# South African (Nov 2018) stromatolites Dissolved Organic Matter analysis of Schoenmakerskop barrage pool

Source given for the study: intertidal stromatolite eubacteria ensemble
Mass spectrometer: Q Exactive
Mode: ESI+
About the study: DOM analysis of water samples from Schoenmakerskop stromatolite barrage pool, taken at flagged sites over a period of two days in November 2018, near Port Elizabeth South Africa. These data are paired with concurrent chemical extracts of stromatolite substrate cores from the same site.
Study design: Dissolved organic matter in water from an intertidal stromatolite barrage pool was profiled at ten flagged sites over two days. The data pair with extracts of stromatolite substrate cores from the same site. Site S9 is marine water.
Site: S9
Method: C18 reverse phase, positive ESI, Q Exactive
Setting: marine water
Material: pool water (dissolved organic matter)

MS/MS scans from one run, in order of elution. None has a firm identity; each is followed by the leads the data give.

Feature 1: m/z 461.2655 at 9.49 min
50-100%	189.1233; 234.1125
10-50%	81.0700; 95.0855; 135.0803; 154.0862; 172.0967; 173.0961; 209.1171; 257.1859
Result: Ion C25H37N2O6+, likely [M+NH4]+ of C25H33NO6; structure open. This scan alone may not settle the call.
Annotated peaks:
81.0700 = C6H9+
95.0855 = C7H11+
135.0803 = C9H11O+
154.0862 = C8H12NO2+
172.0967 = C8H14NO3+
173.0961 = C12H13O+
189.1233 = C8H17N2O3+
209.1171 = C12H17O3+
234.1125 = C13H16NO3+
257.1859 = C13H25N2O3+
Ranked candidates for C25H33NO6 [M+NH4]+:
CC(C)OCC(O)COc1ccc(C(C)(C)c2ccc(OCC3CNC(=O)O3)cc2)cc1 (in silico) (0.16)
none of these (0.84)

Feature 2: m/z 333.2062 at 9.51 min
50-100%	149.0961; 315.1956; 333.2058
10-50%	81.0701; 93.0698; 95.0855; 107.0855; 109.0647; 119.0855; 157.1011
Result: The ion is C20H29O4+. This scan alone may not settle the call.
Annotated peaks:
81.0701 = C6H9+
93.0698 = C7H9+
95.0855 = C7H11+
107.0855 = C8H11+
109.0647 = C7H9O+
119.0855 = C9H11+
149.0961 = C10H13O+
157.1011 = C12H13+
315.1956 = C20H27O3+ loss of H2O
333.2058 = C20H29O4+ precursor

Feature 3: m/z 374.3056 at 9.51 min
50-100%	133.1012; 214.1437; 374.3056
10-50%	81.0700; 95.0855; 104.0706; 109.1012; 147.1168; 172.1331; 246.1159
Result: Tentative composition C24H40NO2+. This scan alone may not settle the call.
Annotated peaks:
81.0700 = C6H9+
95.0855 = C7H11+
104.0706 = C4H10NO2+
109.1012 = C8H13+
133.1012 = C10H13+
147.1168 = C11H15+
172.1331 = C9H18NO2+
374.3056 = C24H40NO2+ precursor
